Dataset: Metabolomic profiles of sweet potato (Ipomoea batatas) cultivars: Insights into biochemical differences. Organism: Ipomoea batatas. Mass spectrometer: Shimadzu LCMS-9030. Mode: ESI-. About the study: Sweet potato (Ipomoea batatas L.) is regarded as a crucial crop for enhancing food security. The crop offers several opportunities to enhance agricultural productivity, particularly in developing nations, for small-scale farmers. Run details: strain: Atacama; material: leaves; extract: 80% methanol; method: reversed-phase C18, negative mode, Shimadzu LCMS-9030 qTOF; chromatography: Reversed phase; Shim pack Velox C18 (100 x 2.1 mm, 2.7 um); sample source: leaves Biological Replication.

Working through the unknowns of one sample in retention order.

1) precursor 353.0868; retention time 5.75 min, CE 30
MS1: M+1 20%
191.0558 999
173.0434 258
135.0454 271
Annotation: Likely Chlorogenic Acid, O=C(C=Cc1ccc(O)c(O)c1)OC1CC(O)(C(=O)O)CC(O)C1O (C16H18O9, [M-H]-). Confidence 0.87.
Peak formulas, by exact mass: 135.0454 C8H7O2- (*C=Cc1ccc(O)c(O)c1); 191.0558 C7H11O6- quinate
Candidates for C16H18O9 [M-H]-, with the chance of each: Chlorogenic Acid, O=C(C=Cc1ccc(O)c(O)c1)OC1CC(O)(C(=O)O)CC(O)C1O: 0.87; something else: 0.13

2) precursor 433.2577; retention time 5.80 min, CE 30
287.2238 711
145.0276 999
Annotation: Composition C25H37O6-; not identified further. A better scan would help confirm this. Some main peaks are unassigned, so the spectrum may be mixed.

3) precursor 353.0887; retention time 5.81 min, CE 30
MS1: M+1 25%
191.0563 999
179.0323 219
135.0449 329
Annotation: Composition C16H17O9-; not identified further. Class: Cinnamic acids and derivatives. Possibly formed in the source. Confidence 1.00.
Peak formulas, by exact mass: 135.0449 C8H7O2-; 191.0563 C7H11O6- (C9H6O3 lost)

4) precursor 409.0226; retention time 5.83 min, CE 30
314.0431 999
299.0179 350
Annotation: C17H13O10S-; most likely C17H14O10S as [M-H]-. No structure assigned. Class: Flavonoids. Confidence 0.99.
Peak formulas, by exact mass: 314.0431 C16H10O7-•

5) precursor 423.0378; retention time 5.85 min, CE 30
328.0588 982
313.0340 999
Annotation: C18H15O10S-; most likely C18H16O10S as [M-H]-. No structure assigned. A better scan would help confirm this. Confidence 0.91.
Peak formulas, by exact mass: 313.0340 C16H9O7- (C2H6O3S lost); 328.0588 C17H12O7-•
Candidates for C18H16O10S [M-H]-, with the chance of each: Mikanin 3-O-sulfate, COc1ccc(-c2oc3cc(OC)c(OC)c(O)c3c(=O)c2OS(=O)(=O)O)cc1: 0.05; Quercetin 7,3',4'-trimethyl ether 3-sulfate, COc1cc(O)c2c(=O)c(OS(=O)(=O)O)c(-c3ccc(OC)c(OC)c3)oc2c1: 0.04; COc1ccc(-c2oc3cc(OS(=O)(=O)O)c(OC)c(O)c3c(=O)c2OC)cc1 (in silico): 0.03; something else: 0.88

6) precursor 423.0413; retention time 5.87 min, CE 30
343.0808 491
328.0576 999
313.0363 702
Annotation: C18H15O10S-; most likely C18H16O10S as [M-H]-. No structure assigned. Class: Flavonoids. Confidence 0.98.
Peak formulas, by exact mass: 328.0576 C17H12O7-•; 343.0808 C18H15O7- (SO3 lost)
Candidates for C18H16O10S [M-H]-, with the chance of each: Mikanin 3-O-sulfate, COc1ccc(-c2oc3cc(OC)c(OC)c(O)c3c(=O)c2OS(=O)(=O)O)cc1: 0.06; Quercetin 7,3',4'-trimethyl ether 3-sulfate, COc1cc(O)c2c(=O)c(OS(=O)(=O)O)c(-c3ccc(OC)c(OC)c3)oc2c1: 0.04; COc1ccc(-c2oc3cc(OS(=O)(=O)O)c(OC)c(O)c3c(=O)c2OC)cc1 (in silico): 0.04; something else: 0.86

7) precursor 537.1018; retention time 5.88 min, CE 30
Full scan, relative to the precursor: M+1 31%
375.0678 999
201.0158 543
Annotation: Likely 3,4-di-O-caffeoylquinic acid, O=C(C=Cc1ccc(O)c(O)c1)OC1CC(O)(C(=O)O)CC(O)C1OC(=O)C=Cc1ccc(O)c(O)c1 (C25H24O12, [M+Na-2H]-). Class: Organooxygen compounds. Another ion of the same compound would help confirm this. Confidence 0.74.
Peak formulas, by exact mass: 201.0158 C9H6NaO4-; 375.0678 C16H16NaO9- (C9H6O3 lost)

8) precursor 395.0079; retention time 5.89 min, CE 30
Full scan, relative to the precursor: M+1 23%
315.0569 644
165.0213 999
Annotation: Composition C16H11O10S-; not identified further. A better scan would help confirm this.

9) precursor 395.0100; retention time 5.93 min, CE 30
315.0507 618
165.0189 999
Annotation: C16H11O10S-; most likely C16H12O10S as [M-H]-. No structure assigned. Class: Flavonoids. Confidence 0.99.
Peak formulas, by exact mass: 165.0189 C8H5O4-; 315.0507 C16H11O7- (SO3 lost)
Candidates for C16H12O10S [M-H]-, with the chance of each: COc1cc(O)c2c(=O)c(O)c(-c3ccc(O)c(OS(=O)(=O)O)c3)oc2c1 (in silico): 0.11; Rhamnetin 3-O-sulfate, COc1cc(O)c2c(=O)c(OS(=O)(=O)O)c(-c3ccc(O)c(O)c3)oc2c1: 0.07; COc1cc(O)c2c(=O)c(O)c(-c3ccc(OS(=O)(=O)O)c(O)c3)oc2c1 (in silico): 0.05; something else: 0.77

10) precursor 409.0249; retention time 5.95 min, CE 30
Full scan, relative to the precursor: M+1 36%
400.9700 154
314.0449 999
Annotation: Composition C17H13O10S-; not identified further. A better scan would help confirm this.

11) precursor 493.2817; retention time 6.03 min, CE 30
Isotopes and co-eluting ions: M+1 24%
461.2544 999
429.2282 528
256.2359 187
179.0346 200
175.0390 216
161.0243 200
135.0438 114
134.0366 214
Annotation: C27H41O8-; most likely C27H42O8 as [M-H]-. No structure assigned. Confidence 0.72.
Peak formulas, by exact mass: 134.0366 C8H6O2-•; 161.0243 C9H5O3-; 175.0390 C10H7O3-; 179.0346 C9H7O4-; 429.2282 C25H33O6- (C2H8O2 lost); 461.2544 C26H37O7- (CH4O lost)

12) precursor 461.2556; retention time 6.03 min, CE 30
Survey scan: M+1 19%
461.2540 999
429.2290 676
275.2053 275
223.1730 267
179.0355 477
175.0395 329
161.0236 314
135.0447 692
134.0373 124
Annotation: Tentative composition C26H37O7-. Confidence 0.51.
Peak formulas, by exact mass: 134.0373 C8H6O2-•; 135.0447 C8H7O2-; 161.0236 C9H5O3-; 175.0395 C10H7O3-; 179.0355 C9H7O4-; 429.2290 C25H33O6- (CH4O lost); 461.2540 precursor

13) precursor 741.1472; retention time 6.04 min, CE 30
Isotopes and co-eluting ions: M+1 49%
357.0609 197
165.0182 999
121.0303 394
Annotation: Tentatively O=C(O)c1ccc(C(=O)OCCOC(=O)c2ccc(C(=O)OCCOC(=O)c3ccc(C(=O)OCCOC(=O)c4ccc(C(=O)O)cc4)cc3)cc2)cc1 (C38H30O16, [M-H]-). A better scan would help confirm this. Confidence 0.51.
Peak formulas, by exact mass: 121.0303 C7H5O2-; 165.0182 C8H5O4-; 357.0609 C18H13O8-
Candidates for C38H30O16 [M-H]-, with the chance of each: O=C(O)c1ccc(C(=O)OCCOC(=O)c2ccc(C(=O)OCCOC(=O)c3ccc(C(=O)OCCOC(=O)c4ccc(C(=O)O)cc4)cc3)cc2)cc1: 0.51; something else: 0.49

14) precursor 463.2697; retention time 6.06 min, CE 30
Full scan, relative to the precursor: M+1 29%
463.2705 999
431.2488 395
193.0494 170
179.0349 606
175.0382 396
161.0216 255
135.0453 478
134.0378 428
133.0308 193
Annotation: Tentative composition C26H39O7-. A better scan would help confirm this. Confidence 0.80.
Peak formulas, by exact mass: 134.0378 C8H6O2-•; 135.0453 C8H7O2-; 179.0349 C9H7O4-; 193.0494 C10H9O4-; 463.2705 precursor

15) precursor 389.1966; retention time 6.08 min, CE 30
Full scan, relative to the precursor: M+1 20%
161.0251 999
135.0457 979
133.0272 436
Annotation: Composition C22H29O6-; not identified further. Confidence 0.95.
Peak formulas, by exact mass: 135.0457 C8H7O2-; 161.0251 C9H5O3-

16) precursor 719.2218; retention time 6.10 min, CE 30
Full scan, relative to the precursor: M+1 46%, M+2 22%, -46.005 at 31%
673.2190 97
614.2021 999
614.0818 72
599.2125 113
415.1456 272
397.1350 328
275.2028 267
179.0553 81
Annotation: Tentative formulas, best first: C45H36O7P- 0.32. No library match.

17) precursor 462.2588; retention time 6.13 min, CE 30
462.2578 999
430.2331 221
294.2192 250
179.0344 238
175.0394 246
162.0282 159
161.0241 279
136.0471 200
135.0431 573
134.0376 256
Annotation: Tentative composition C26H37O7-. What was isolated is the M+1 isotope of that ion. Confidence 0.78.

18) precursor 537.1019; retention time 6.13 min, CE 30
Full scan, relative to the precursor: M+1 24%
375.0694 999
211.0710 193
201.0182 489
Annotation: Likely 3,4-di-O-caffeoylquinic acid, O=C(C=Cc1ccc(O)c(O)c1)OC1CC(O)(C(=O)O)CC(O)C1OC(=O)C=Cc1ccc(O)c(O)c1 (C25H24O12, [M+Na-2H]-). Class: Organooxygen compounds. Another ion of the same compound would help confirm this. Confidence 0.73.

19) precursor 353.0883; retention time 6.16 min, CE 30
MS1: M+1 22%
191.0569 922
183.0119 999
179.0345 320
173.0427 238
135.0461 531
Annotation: Composition C16H17O9-; not identified further. A better scan would help confirm this.

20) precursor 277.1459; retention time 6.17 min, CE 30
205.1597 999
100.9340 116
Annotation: Composition C16H21O4-; not identified further. A better scan would help confirm this. Confidence 0.95.
Peak formulas, by exact mass: 205.1597 C14H21O- (C2O3 lost)

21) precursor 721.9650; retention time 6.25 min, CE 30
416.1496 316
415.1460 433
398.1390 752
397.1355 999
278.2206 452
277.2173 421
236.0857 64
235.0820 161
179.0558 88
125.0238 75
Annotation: Reads as multiply charged ion. Another ion of the same compound would help confirm this. Confidence 0.90. The spectrum may be mixed.

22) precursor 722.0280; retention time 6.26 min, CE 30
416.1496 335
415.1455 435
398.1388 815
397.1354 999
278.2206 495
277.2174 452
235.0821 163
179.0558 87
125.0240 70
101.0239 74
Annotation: Fragments with one fitting formula: 101.0239 C4H5O3-. No formula scored well. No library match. The spectrum may be mixed.

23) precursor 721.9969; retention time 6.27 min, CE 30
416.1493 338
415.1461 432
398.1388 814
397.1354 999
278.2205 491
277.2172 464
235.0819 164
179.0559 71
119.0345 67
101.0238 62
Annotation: Fragments with one fitting formula: 101.0238 C4H5O3-. No formula scored well. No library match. The spectrum may be mixed.

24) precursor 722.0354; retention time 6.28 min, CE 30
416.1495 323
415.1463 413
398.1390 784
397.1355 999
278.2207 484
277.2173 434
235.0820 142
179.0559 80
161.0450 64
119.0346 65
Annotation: No formula scored well. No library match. The spectrum may be mixed.

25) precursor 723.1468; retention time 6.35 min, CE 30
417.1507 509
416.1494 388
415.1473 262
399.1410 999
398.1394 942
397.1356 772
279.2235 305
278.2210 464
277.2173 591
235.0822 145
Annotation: No formula scored well. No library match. The spectrum may be mixed.

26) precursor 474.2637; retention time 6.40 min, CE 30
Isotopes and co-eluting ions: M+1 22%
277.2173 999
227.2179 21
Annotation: Likely the lipid LPE 18:3 (C23H42NO7P, [M-H]-). A better scan would help confirm this. Confidence 0.78.
Peak formulas, by exact mass: 277.2173 C18H29O2- (C5H12NO5P lost)

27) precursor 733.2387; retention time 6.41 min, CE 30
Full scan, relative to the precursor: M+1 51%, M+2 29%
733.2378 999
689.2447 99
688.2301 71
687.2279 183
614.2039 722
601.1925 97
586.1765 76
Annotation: Mass differences fit CO2 to 689.2447, C5H8O4 to 601.1925. No formula scored well. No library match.

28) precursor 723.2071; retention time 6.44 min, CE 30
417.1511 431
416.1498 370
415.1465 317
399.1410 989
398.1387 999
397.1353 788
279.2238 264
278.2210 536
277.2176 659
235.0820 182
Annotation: No formula scored well. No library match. The spectrum may be mixed.

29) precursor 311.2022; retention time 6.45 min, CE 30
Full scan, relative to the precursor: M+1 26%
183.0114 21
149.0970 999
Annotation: C21H27O2-; most likely C21H28O2 as [M-H]-. No structure assigned. Class: Benzene and substituted derivatives. Confidence 1.00.
Peak formulas, by exact mass: 149.0970 C10H13O- (C11H14O lost)
Candidates for C21H28O2 [M-H]-, with the chance of each: 4-tert-butyl-2-[(5-tert-butyl-2-hydroxyphenyl)methyl]phenol, CC(C)(C)c1ccc(O)c(Cc2cc(C(C)(C)C)ccc2O)c1: 0.07; Cc1ccc(C(C)C)c(O)c1Cc1c(C)ccc(C(C)C)c1O: 0.07; 2-tert-butyl-6-[(3-tert-butyl-2-hydroxyphenyl)methyl]phenol, CC(C)(C)c1cccc(Cc2cccc(C(C)(C)C)c2O)c1O: 0.05; 4-butan-2-yl-2-[(5-butan-2-yl-2-hydroxyphenyl)methyl]phenol, CCC(C)c1ccc(O)c(Cc2cc(C(C)CC)ccc2O)c1: 0.04; Cc1cc(Cc2cc(C)c(C(C)C)cc2O)c(O)cc1C(C)C: 0.03; something else: 0.74

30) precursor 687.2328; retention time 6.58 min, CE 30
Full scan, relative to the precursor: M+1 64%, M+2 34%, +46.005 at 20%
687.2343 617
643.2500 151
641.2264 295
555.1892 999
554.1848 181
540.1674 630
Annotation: Mass differences fit CH2O2 to 641.2264, C5H8O4 to 555.1892. No formula scored well. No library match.
